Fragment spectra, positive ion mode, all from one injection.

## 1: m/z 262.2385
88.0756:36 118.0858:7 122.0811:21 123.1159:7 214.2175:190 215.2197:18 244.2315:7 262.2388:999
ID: Ion C14H32NO3+, likely [M+H]+ of C14H31NO3; structure open. Retention time: 3.2 min.
Fragment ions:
m/z 88.0756 C4H10NO+ loss of C10H22O2
m/z 122.0811 C4H12NO3+ loss of C10H20
m/z 214.2175 C13H28NO+ loss of CH4O2
m/z 262.2388 C14H32NO3+ precursor
Candidates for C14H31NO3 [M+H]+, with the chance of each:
N,N-bis(2-hydroxyethyl)decan-1-amine oxide, CCCCCCCCCC[N+]([O-])(CCO)CCO 0.35
something else 0.65

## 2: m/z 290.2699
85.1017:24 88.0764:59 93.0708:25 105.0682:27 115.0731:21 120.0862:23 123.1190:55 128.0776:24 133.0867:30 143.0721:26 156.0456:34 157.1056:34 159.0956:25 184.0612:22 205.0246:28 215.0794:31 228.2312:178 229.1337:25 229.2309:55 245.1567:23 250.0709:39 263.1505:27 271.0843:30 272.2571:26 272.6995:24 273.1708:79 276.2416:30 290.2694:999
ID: Ion formula probably C16H36NO3+. Retention time: 3.2 min.

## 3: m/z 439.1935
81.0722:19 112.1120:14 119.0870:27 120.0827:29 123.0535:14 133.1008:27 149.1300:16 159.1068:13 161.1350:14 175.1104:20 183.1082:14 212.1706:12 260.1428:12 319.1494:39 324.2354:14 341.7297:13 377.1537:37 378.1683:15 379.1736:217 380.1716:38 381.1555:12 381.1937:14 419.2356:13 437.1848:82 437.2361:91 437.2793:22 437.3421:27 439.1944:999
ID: By mass alone: 133.1008 C10H13+, 112.1120 C7H14N+. No formula scored well. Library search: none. Retention time: 3.4 min.

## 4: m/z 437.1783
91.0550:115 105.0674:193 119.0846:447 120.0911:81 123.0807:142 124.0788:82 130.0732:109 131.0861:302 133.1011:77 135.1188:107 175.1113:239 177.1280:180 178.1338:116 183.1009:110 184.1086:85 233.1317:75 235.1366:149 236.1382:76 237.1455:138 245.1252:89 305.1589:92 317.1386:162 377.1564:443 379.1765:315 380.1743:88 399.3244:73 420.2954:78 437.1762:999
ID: Ion C20H30NaO9+, likely [M+Na]+ of C20H30O9; structure open. Class: Carboxylic acids and derivatives. This scan alone may not settle the call. Retention time: 3.3 min.
Fragment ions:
m/z 91.0550 C7H7+
m/z 123.0807 C8H11O+
m/z 131.0861 C10H11+
m/z 133.1011 C10H13+
m/z 175.1113 C12H15O+
m/z 177.1280 C12H17O+
m/z 183.1009 C10H15O3+
m/z 233.1317 C18H17+
m/z 237.1455 C12H22NaO3+
m/z 317.1386 C18H21O5+ loss of C2H9NaO4
m/z 377.1564 C18H26NaO7+ loss of C2H4O2
m/z 379.1765 C20H27O7+ loss of H3NaO2
m/z 437.1762 C20H30NaO9+ precursor
Candidates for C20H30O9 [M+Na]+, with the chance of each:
C=C(CCOC(C)=O)CC1CC(OC(C)=O)C(OC(C)=O)C(CCOC(C)=O)O1 0.10
CC(=O)OC(C)CC(CC(CC1CC2CC(CC(=O)O2)O1)OC(C)=O)OC(C)=O (in silico) 0.08
CC(=O)OC(C)CC(CC(CC1CC(OC(C)=O)C=CO1)OC(C)=O)OC(C)=O (in silico) 0.05
C=CC(CC(COC(C)=O)OC(C)=O)OC(C=C)CC(COC(C)=O)OC(C)=O 0.03
something else 0.74

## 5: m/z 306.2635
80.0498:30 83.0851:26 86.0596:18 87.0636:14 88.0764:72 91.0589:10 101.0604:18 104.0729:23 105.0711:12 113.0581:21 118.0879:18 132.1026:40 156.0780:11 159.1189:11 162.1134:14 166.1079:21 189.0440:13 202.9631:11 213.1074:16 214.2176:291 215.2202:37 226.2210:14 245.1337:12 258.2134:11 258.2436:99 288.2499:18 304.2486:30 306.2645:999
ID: Ion formula probably C16H36NO4+. This scan alone may not settle the call. Retention time: 3.2 min.
Fragment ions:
m/z 80.0498 C5H6N+
m/z 83.0851 C6H11+
m/z 86.0596 C4H8NO+
m/z 88.0764 C4H10NO+
m/z 101.0604 C5H9O2+
m/z 132.1026 C6H14NO2+ loss of C10H22O2
m/z 162.1134 C7H16NO3+ loss of C9H20O
m/z 166.1079 C6H16NO4+ loss of C10H20
m/z 214.2176 C13H28NO+ loss of C3H8O3
m/z 258.2436 C15H32NO2+ loss of CH4O2
m/z 306.2645 C16H36NO4+ precursor

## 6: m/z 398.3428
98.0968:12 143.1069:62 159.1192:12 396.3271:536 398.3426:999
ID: Composition C27H44NO+; not identified further. This scan alone may not settle the call. Retention time: 3.3 min.

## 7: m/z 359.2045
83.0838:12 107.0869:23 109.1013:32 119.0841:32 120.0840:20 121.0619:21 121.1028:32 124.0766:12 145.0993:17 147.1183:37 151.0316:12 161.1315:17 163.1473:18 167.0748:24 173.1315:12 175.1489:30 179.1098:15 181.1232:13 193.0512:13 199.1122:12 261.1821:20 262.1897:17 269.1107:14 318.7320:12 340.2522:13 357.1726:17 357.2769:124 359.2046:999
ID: Ion formula probably C22H31O2S+. Retention time: 3.2 min.

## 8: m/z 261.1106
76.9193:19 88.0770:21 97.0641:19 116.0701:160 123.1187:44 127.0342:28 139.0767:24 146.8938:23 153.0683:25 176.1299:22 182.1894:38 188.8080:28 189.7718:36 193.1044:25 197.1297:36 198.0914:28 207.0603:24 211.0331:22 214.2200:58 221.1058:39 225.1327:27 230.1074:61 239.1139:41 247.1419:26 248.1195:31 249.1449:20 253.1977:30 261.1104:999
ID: Ion formula probably C13H18NaO4+. This scan alone may not settle the call. Retention time: 3.3 min.

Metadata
Organism or sample type: Homo sapiens
Instrument: maXis
Study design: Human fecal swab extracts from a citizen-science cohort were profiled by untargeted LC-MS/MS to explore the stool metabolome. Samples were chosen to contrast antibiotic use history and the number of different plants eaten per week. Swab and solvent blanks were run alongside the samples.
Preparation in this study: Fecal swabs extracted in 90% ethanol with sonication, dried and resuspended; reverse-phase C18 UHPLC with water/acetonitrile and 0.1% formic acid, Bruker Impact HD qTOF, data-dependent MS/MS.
Material: feces (swab extract)
Extract: 90% ethanol
Project: AMG 500 09202016
Tags: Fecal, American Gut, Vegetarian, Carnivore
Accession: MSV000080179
